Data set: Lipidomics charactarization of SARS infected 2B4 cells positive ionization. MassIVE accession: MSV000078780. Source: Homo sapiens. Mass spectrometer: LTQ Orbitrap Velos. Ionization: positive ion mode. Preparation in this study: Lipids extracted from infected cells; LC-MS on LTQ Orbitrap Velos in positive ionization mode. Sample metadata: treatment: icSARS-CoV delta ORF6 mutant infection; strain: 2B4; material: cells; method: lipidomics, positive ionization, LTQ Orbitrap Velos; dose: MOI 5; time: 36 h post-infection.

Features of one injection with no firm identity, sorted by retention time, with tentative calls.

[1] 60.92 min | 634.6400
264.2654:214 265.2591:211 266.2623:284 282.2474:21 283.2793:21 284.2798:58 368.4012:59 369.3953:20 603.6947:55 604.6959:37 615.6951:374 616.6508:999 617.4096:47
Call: Reads as inorganic or metal-containing ion. A better scan would help confirm this.

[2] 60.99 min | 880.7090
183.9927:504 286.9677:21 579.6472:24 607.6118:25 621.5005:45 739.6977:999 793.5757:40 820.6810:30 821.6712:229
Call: Probably PC O-44:4, C52H98NO7P, as [M+H]+. A better scan would help confirm this.
Fragment ions: 739.6977 = C50H91O3+ loss of C2H8NO4P | 821.6712 = C50H94O6P+ loss of C2H5NO

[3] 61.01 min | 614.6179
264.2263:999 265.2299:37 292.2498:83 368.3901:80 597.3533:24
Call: Ion formula probably C42H80NO+. A better scan would help confirm this. Much of the strong signal is not assigned to this ion.

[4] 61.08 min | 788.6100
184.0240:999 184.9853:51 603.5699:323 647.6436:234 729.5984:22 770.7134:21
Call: Tentatively the lipid PC 36:1 (C44H86NO8P, [M+H]+). A better scan would help confirm this.
Fragment ions: 184.0240 = C7H6NO5+ | 603.5699 = C40H75O3+ loss of C4H12NO5P

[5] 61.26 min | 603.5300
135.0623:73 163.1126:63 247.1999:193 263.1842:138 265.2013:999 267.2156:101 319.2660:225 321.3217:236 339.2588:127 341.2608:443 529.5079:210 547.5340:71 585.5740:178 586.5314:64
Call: Ion formula probably C39H71O4+. A better scan would help confirm this.

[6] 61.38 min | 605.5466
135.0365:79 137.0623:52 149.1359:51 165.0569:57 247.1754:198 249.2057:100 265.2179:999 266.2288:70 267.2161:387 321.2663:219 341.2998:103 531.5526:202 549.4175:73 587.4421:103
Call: Ion formula C39H73O4+; adduct and structure open. A better scan would help confirm this.

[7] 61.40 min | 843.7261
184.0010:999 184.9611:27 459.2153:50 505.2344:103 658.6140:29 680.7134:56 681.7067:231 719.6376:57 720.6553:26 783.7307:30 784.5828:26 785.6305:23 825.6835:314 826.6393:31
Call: Ion formula probably C49H100N2O6P+. A better scan would help confirm this.

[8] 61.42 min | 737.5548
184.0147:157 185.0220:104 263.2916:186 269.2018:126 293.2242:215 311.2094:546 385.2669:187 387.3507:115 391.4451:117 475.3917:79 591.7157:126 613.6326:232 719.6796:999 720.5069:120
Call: Ion formula probably C42H78N2O6P+. A better scan would help confirm this.

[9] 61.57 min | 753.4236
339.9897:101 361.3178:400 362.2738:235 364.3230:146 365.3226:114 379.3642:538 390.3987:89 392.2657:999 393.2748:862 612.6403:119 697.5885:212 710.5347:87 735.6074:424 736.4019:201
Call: Mass differences fit NH3 to 736.4019.

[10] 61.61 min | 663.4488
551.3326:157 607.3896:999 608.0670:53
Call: [M+H]+ of C42H63O4P, probably Tris(2,4-di-tert-butylphenyl)phosphate, CC(C)(C)c1ccc(OP(=O)(Oc2ccc(C(C)(C)C)cc2C(C)(C)C)Oc2ccc(C(C)(C)C)cc2C(C)(C)C)c(C(C)(C)C)c1. A better scan would help confirm this.
Structure candidates for C42H63O4P [M+H]+, most likely first: Tris(2,4-di-tert-butylphenyl)phosphate, CC(C)(C)c1ccc(OP(=O)(Oc2ccc(C(C)(C)C)cc2C(C)(C)C)Oc2ccc(C(C)(C)C)cc2C(C)(C)C)c(C(C)(C)C)c1, p=74% | tris(3,5-ditert-butylphenyl) phosphate, CC(C)(C)c1cc(OP(=O)(Oc2cc(C(C)(C)C)cc(C(C)(C)C)c2)Oc2cc(C(C)(C)C)cc(C(C)(C)C)c2)cc(C(C)(C)C)c1, p=4% | not listed, p=22%
Fragment ions: 607.3896 = C38H56O4P+ loss of C4H8

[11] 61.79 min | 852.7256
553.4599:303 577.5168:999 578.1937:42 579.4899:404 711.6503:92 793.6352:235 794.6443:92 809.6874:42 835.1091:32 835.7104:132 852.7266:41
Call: Ion formula probably C51H98NO8+.
Fragment ions: 577.5168 = C37H69O4+ | 579.4899 = C36H67O5+ | 711.6503 = C44H87O6+ loss of C7H11NO2 | 794.6443 = C47H88NO8+ loss of C4H10 | 809.6874 = C49H93O8+ loss of C2H5N | 852.7266 = C51H98NO8+ precursor

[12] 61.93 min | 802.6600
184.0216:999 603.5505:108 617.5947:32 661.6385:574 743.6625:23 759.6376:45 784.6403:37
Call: Ion formula probably C46H93NO7P+. A better scan would help confirm this. Much of the strong signal is not assigned to this ion.

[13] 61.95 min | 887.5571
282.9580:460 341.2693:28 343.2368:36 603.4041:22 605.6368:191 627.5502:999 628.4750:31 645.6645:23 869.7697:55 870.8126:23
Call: Tentatively the lipid PI 38:4 (C47H83O13P, [M+H]+). A better scan would help confirm this.

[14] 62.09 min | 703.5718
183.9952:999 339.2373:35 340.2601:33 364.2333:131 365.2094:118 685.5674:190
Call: Ranked ion formulas (unconfirmed): C39H80N2O6P+ (95% of fragment height).

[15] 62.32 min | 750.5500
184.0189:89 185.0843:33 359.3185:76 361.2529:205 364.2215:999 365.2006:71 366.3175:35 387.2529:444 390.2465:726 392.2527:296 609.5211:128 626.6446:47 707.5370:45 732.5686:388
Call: Ranked ion formulas (unconfirmed): C43H76NO9+ (86% of fragment height).

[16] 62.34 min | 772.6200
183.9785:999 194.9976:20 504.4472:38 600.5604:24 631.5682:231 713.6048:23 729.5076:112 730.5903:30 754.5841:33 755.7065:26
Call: Ion formula probably C44H87NO7P+. A better scan would help confirm this.

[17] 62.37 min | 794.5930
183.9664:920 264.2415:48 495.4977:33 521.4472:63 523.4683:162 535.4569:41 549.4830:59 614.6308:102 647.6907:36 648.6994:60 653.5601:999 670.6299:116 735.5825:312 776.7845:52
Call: Ion formula probably C46H85NO7P+. A better scan would help confirm this.
Fragment ions: 523.4683 = C33H63O4+ | 549.4830 = C35H65O4+

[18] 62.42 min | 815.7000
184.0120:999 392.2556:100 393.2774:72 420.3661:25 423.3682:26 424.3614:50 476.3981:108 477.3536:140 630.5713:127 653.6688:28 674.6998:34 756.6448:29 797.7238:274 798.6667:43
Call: Tentatively the lipid SM 42:1;O2 (C47H95N2O6P, [M+H]+). A better scan would help confirm this.
Fragment ions: 798.6667 = C47H93NO6P+ loss of NH3

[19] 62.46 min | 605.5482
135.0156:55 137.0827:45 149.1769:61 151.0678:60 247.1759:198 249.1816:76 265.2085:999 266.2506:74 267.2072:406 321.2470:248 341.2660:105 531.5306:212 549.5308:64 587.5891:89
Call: Ion formula C39H73O4+; adduct and structure open. A better scan would help confirm this.

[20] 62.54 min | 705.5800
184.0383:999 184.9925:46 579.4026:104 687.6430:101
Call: Ion formula probably C39H82N2O6P+. A better scan would help confirm this.

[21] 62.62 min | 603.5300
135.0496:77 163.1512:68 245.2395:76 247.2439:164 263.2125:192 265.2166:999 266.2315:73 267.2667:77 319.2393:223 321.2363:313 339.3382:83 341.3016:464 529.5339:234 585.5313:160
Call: Ion formula probably C39H71O4+. A better scan would help confirm this.
Fragment ions: 265.2166 = C17H29O2+ | 267.2667 = C18H35O+ | 319.2393 = C24H31+ | 341.3016 = C21H41O3+ | 529.5339 = C37H69O+ loss of C2H2O3

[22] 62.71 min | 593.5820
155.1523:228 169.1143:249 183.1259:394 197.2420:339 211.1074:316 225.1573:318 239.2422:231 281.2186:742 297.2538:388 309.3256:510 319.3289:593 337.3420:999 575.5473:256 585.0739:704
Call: Fragments with one fitting formula: 155.1523 C9H19N2+.

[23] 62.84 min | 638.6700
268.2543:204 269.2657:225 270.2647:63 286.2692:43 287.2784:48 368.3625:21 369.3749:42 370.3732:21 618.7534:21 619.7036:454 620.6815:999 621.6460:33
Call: Reads as inorganic or metal-containing ion. A better scan would help confirm this.

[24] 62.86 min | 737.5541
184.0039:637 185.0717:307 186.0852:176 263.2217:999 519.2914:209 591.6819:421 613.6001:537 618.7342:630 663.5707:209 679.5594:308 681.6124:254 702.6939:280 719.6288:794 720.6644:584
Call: Ion formula probably C42H78N2O6P+. A better scan would help confirm this.

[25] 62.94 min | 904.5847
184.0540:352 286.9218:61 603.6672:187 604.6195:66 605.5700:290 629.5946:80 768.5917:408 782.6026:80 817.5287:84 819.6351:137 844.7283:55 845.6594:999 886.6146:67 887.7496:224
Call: Ion formula probably C47H87NO13P+.

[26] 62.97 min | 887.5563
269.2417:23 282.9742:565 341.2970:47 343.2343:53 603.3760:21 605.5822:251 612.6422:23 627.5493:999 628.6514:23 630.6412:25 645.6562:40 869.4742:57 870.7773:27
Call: Tentatively the lipid PI 38:4 (C47H83O13P, [M+H]+). A better scan would help confirm this.
Fragment ions: 343.2343 = C19H36O3P+ | 605.5822 = C40H77O3+

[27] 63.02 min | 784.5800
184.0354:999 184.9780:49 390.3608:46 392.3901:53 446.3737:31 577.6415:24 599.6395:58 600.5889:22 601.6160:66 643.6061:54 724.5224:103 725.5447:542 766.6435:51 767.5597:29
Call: Likely formula C44H82NO8P ([M+H]+, ion C44H83NO8P+). A better scan would help confirm this.
Fragment ions: 184.0354 = C4H11NO5P+ | 392.3901 = C26H50NO+ | 599.6395 = C43H83+ loss of CNO8P | 724.5224 = C41H75NO7P+ loss of C3H8O | 725.5447 = C42H78O7P+ loss of C2H5NO

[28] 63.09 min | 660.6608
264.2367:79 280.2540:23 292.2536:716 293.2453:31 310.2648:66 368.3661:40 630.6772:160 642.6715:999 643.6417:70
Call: Ion formula C44H86NO2+; adduct and structure open. A better scan would help confirm this. Much of the strong signal is not assigned to this ion.

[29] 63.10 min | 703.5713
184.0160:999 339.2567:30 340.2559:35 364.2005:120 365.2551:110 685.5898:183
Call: Ranked ion formulas (unconfirmed): C39H80N2O6P+ (80% of fragment height).
